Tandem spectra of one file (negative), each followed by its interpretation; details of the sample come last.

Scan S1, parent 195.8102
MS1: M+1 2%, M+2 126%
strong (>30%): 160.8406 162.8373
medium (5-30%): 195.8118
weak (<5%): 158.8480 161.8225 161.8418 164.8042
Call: Likely inorganic or metal-containing ion. Confidence 0.80. RT 1133 s. CE 13.2.

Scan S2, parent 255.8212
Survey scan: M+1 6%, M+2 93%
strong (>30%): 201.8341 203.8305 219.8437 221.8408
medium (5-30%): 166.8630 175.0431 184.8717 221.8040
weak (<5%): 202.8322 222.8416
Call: Likely inorganic or metal-containing ion. Confidence 0.80. RT 1079 s. CE 18.

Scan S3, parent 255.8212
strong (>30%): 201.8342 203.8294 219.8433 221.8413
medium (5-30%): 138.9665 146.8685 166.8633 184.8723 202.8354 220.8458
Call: Likely inorganic or metal-containing ion. Confidence 0.80. RT 1127 s. CE 18.

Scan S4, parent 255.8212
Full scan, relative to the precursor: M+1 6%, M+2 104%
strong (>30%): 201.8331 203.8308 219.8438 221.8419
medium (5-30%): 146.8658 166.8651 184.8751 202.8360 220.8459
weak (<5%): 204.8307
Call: Likely inorganic or metal-containing ion. Confidence 0.80. RT 1138 s. CE 18.

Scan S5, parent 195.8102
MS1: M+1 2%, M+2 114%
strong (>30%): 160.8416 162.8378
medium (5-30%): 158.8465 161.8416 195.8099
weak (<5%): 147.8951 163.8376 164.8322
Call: Likely inorganic or metal-containing ion. Confidence 0.80. RT 1097 s. CE 13.2.

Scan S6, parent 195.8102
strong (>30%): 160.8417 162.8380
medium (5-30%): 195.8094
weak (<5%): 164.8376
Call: Likely inorganic or metal-containing ion. Confidence 0.80. RT 1145 s. CE 13.2.

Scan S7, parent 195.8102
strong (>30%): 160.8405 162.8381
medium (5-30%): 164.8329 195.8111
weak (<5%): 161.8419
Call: Likely inorganic or metal-containing ion. Confidence 0.80. RT 1167 s. CE 13.2.

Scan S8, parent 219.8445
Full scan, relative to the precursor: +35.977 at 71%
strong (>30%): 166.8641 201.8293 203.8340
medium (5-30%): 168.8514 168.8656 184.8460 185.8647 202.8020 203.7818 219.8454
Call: Likely inorganic or metal-containing ion. Confidence 0.80. RT 1123 s. CE 15.

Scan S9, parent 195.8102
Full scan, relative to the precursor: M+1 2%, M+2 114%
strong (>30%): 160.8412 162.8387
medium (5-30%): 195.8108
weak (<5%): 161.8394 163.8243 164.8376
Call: Likely inorganic or metal-containing ion. Confidence 0.80. RT 1121 s. CE 13.2.

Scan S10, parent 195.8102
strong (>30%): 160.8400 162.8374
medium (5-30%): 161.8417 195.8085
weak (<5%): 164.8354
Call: Likely inorganic or metal-containing ion. Confidence 0.80. RT 1178 s. CE 13.2.

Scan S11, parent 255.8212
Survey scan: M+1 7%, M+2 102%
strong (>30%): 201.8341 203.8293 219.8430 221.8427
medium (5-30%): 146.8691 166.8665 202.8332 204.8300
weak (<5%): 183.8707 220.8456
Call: Likely inorganic or metal-containing ion. Confidence 0.80. RT 1114 s. CE 18.

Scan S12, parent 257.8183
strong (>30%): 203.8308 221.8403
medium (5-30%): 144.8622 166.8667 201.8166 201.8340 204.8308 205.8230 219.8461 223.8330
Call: Likely inorganic or metal-containing ion. Confidence 0.80. RT 1143 s. CE 18.

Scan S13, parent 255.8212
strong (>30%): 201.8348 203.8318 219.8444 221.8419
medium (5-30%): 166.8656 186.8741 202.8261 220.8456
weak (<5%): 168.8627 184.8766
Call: Likely inorganic or metal-containing ion. Confidence 0.80. RT 1102 s. CE 18.

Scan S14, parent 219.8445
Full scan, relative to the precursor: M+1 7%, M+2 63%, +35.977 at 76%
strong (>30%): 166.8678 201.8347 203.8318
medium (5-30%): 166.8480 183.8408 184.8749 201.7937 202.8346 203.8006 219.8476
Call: Likely inorganic or metal-containing ion. Confidence 0.80. RT 1099 s. CE 15.

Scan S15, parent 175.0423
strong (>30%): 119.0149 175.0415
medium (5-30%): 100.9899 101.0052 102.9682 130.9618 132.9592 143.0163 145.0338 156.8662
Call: Not annotated. The spectrum may be mixed. RT 1089 s. CE 12.

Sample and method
Species: Homo sapiens
Mass spectrometer: Agilent 6550 QTOF
Sample: clinical group: unexplained infertility; method: HILIC negative mode; material: follicular fluid; sample source: Follicular fluid; fertility status: UI
Title: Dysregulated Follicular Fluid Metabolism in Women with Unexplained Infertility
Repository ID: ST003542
